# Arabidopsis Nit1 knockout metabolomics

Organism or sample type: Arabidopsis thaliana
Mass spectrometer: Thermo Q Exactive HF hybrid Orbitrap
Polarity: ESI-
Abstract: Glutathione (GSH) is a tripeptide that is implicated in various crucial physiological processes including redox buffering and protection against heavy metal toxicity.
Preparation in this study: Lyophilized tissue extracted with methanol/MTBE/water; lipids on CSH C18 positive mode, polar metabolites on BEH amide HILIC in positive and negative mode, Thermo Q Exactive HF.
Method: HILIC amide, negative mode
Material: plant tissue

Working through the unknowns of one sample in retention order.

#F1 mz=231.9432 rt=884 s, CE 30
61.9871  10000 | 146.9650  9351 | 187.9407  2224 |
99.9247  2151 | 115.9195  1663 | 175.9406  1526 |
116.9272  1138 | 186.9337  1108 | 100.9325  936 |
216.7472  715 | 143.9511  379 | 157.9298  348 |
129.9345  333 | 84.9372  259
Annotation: Reads as inorganic or metal-containing ion. The spectrum may be mixed.

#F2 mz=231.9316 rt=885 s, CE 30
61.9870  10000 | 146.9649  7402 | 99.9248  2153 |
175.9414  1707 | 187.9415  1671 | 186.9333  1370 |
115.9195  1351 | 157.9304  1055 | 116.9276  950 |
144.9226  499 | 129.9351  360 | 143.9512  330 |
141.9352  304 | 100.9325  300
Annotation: Reads as inorganic or metal-containing ion.

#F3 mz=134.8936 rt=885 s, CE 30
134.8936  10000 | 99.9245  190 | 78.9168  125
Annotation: Reads as inorganic or metal-containing ion. This scan alone may not settle the call.

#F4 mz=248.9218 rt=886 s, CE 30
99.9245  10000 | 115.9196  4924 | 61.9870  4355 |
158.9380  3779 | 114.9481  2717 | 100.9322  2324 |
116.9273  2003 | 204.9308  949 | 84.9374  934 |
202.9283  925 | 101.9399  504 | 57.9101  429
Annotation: Reads as inorganic or metal-containing ion.

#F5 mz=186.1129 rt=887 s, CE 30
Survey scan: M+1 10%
186.1129  10000 C9H16NO3- (precursor) | 125.0960  8701 C8H13O- loss of CH3NO2 | 115.9193  759 |
97.0645  368 C6H9O- loss of C3H7NO2 | 142.1229  334 | 139.8714  331 |
168.1021  266
Annotation: [M-H]- of C9H17NO3; best candidate, uncertain: 9-amino-9-oxononanoic acid, NC(=O)CCCCCCCC(=O)O.
Possible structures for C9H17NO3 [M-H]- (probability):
0.50 9-amino-9-oxononanoic acid, NC(=O)CCCCCCCC(=O)O
0.04 8-amino-2-methyl-8-oxooctanoic acid, CC(CCCCCC(N)=O)C(=O)O
0.46 none of these

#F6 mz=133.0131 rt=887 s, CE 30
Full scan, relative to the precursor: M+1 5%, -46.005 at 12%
115.0025  10000 C4H3O4- loss of H2O | 71.0125  6754 C3H3O2- loss of CH2O3 | 133.0134  1668 C4H5O5- (precursor) |
129.0419  876 | 88.9972  734
Annotation: The ion is C4H5O5-. This scan alone may not settle the call.

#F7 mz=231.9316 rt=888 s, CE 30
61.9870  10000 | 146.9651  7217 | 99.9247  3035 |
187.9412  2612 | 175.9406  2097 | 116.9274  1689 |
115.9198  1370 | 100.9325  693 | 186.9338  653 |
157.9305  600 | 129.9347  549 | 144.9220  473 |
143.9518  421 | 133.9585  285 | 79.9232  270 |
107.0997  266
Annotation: Reads as inorganic or metal-containing ion.

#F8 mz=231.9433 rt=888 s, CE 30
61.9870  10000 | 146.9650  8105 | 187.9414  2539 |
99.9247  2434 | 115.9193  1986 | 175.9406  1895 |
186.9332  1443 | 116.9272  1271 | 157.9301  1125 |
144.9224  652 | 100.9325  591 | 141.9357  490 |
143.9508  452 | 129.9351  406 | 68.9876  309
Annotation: Reads as inorganic or metal-containing ion. The spectrum may be mixed.

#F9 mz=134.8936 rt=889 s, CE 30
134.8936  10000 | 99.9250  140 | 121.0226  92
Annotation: Reads as inorganic or metal-containing ion. This scan alone may not settle the call.

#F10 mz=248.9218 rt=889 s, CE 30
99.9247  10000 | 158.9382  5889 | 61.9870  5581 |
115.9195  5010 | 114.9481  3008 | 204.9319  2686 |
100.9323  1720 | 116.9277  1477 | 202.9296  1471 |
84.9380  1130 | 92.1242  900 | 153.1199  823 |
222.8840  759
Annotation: Reads as inorganic or metal-containing ion.

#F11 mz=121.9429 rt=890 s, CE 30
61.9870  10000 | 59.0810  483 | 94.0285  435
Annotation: Reads as inorganic or metal-containing ion. This scan alone may not settle the call.

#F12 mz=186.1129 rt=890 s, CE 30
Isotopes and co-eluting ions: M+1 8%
186.1129  10000 C9H16NO3- (precursor) | 125.0960  8179 C8H13O- loss of CH3NO2 | 115.9195  334 |
142.1226  323 | 97.0645  260 | 61.9870  179
Annotation: [M-H]- of C9H17NO3; best candidate, uncertain: 9-amino-9-oxononanoic acid, NC(=O)CCCCCCCC(=O)O. Likely class: Fatty Acyls.
Possible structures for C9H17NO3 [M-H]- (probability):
0.50 9-amino-9-oxononanoic acid, NC(=O)CCCCCCCC(=O)O
0.04 8-amino-2-methyl-8-oxooctanoic acid, CC(CCCCCC(N)=O)C(=O)O
0.46 none of these

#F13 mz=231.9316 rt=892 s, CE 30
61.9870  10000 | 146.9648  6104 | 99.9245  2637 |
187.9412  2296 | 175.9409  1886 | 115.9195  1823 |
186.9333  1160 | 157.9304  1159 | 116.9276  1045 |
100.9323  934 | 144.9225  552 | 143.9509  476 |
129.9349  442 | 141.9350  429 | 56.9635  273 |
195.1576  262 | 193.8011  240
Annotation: Reads as inorganic or metal-containing ion.

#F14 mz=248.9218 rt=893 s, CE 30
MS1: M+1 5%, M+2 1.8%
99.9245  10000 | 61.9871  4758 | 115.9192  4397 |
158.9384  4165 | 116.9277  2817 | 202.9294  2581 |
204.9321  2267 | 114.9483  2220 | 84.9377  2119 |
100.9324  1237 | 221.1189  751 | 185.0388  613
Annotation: Reads as inorganic or metal-containing ion.

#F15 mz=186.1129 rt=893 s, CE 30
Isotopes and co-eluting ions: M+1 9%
186.1129  10000 C9H16NO3- (precursor) | 125.0961  8022 C8H13O- loss of CH3NO2 | 115.9194  590 |
142.1227  574 C8H16NO- loss of CO2 | 97.0647  298 | 61.9870  255 |
128.0331  228 | 157.8832  228
Annotation: [M-H]- of C9H17NO3; best candidate, uncertain: 9-amino-9-oxononanoic acid, NC(=O)CCCCCCCC(=O)O.
Possible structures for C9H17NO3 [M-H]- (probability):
0.50 9-amino-9-oxononanoic acid, NC(=O)CCCCCCCC(=O)O
0.04 8-amino-2-methyl-8-oxooctanoic acid, CC(CCCCCC(N)=O)C(=O)O
0.46 none of these

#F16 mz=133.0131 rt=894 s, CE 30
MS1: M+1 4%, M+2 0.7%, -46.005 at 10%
115.0026  10000 C4H3O4- loss of H2O | 71.0125  4838 C3H3O2- loss of CH2O3 | 133.0129  3252 C4H5O5- (precursor) |
52.9044  877
Annotation: The ion is C4H5O5-. This scan alone may not settle the call.
